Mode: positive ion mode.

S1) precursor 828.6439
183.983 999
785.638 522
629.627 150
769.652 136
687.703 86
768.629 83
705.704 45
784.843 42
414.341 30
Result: Tentative composition C47H91NO8P+. A better scan would help confirm this. Much of the strong signal is not assigned to this ion. RT 3646 s.

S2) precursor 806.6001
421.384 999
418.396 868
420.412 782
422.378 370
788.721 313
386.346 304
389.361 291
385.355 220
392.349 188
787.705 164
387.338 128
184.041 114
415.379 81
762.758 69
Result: Tentative composition C47H85NO7P+. A better scan would help confirm this. RT 3631 s.

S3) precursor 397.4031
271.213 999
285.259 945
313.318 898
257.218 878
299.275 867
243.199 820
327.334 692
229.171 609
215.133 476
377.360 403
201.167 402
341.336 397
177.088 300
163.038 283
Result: Tentative composition C26H53O2+. A better scan would help confirm this. Much of the strong signal is not assigned to this ion. RT 3668 s.

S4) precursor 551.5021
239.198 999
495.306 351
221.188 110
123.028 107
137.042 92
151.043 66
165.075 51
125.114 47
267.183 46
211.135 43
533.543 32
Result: Tentative composition C35H67O4+. A better scan would help confirm this. Much of the strong signal is not assigned to this ion. RT 3660 s.

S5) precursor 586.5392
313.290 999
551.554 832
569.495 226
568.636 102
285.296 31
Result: Tentative composition C35H72NO5+. A better scan would help confirm this. Much of the strong signal is not assigned to this ion. RT 3659 s.

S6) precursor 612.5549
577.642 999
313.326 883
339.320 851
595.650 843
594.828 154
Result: Tentative composition C37H74NO5+. Much of the strong signal is not assigned to this ion. RT 3669 s.

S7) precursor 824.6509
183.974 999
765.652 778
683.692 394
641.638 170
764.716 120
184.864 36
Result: Tentative composition C48H91NO7P+. A better scan would help confirm this. RT 3640 s.

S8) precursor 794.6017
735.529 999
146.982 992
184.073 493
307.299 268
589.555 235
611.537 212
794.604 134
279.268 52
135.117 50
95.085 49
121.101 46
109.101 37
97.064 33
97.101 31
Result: A weak lead: PC O-36:2, C44H86NO7P, [M+Na]+. RT 3645 s.
Fragment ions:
95.085 = C7H11+
121.101 = C9H13+
135.117 = C10H15+
146.982 = C2H5NaO4P+
279.268 = C19H35O+
307.299 = C21H39O+
735.529 = C41H77NaO7P+
794.604 = C44H86NNaO7P+ (precursor)

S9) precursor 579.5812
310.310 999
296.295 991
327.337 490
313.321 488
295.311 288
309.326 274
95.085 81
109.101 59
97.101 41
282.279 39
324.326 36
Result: [M+H]+ of C37H74N2O2; probably N-[2-(heptadecanoylamino)ethyl]octadecanamide, CCCCCCCCCCCCCCCCCC(=O)NCCNC(=O)CCCCCCCCCCCCCCCC or a near isomer. Class: Fatty Acyls. RT 3671 s.
Structure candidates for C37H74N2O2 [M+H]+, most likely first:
N-[2-(heptadecanoylamino)ethyl]octadecanamide, CCCCCCCCCCCCCCCCCC(=O)NCCNC(=O)CCCCCCCCCCCCCCCC (0.74)
not listed (0.26)
Fragment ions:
95.085 = C7H11+
97.101 = C7H13+
109.101 = C8H13+
295.311 = C19H39N2+
296.295 = C19H38NO+
309.326 = C20H41N2+
310.310 = C20H40NO+
313.321 = C19H41N2O+
327.337 = C20H43N2O+

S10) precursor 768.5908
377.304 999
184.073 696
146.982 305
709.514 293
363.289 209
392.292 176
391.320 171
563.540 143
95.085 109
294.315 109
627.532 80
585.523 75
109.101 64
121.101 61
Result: Tentative composition C44H83NO7P+. A better scan would help confirm this. RT 3656 s.
Fragment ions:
95.085 = C7H11+
109.101 = C8H13+
121.101 = C9H13+
184.073 = C5H15NO4P+
294.315 = C20H40N+
363.289 = C23H39O3+
377.304 = C24H41O3+
391.320 = C25H43O3+
392.292 = C20H43NO4P+
563.540 = C37H71O3+
585.523 = C39H69O3+
627.532 = C41H71O4+
709.514 = C41H74O7P+

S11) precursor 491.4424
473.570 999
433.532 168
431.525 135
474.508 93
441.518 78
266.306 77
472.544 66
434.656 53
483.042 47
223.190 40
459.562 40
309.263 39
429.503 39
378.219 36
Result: Tentative composition C30H60NaO3+. This ion alone may not settle the call. RT 3671 s.

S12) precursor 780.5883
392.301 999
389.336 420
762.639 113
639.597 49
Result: Composition C45H83NO7P+; not identified further. RT 3628 s.

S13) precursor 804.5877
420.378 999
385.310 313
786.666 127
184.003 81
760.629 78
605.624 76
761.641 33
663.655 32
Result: Composition C47H83NO7P+; not identified further. A better scan would help confirm this. RT 3629 s.

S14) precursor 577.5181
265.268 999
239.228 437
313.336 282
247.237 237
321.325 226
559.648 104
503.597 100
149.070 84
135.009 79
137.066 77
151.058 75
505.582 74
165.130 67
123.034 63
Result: Composition C37H69O4+; not identified further. A better scan would help confirm this. Much of the strong signal is not assigned to this ion. RT 3670 s.

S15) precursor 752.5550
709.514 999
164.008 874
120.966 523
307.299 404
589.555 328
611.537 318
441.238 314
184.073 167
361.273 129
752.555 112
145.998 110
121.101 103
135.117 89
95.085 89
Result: Losses from the precursor: C2H8NO4P to 611.537. Fragments with one fitting formula: 135.117 C10H15+, 121.101 C9H13+, 95.085 C7H11+. No confident formula. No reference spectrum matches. RT 3651 s.

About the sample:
Organism or sample type: Homo sapiens
Mass spectrometer: LTQ Orbitrap Velos
Time: 7 hours
Material: Calu-3 2B4 cells
Treatment: MERS-CoV delta16 mutant infection
Method: lipidomics, positive mode
Study: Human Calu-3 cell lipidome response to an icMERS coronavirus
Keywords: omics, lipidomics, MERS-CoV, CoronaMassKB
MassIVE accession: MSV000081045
